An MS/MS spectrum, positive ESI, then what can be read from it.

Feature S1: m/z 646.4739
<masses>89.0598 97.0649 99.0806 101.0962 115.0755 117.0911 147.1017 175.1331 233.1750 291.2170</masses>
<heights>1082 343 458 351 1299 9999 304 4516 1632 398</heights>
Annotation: Ion formula probably C31H68NO12+. This spectrum alone may not be enough to confirm it. Elutes at 8.6 min.
Fragment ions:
- 89.0598 C4H9O2+
- 99.0806 C6H11O+
- 115.0755 C6H11O2+
- 117.0911 C6H13O2+
- 175.1331 C9H19O3+
- 233.1750 C12H25O4+

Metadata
Source given for the study: environmental samples
Instrument: Q Exactive
Study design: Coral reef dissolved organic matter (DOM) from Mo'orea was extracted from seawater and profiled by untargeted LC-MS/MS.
Method: Q Exactive LC-MS/MS, PPL extract
Material: seawater DOM (PPL extract)
Setting: coral reef, Mo'orea
Study: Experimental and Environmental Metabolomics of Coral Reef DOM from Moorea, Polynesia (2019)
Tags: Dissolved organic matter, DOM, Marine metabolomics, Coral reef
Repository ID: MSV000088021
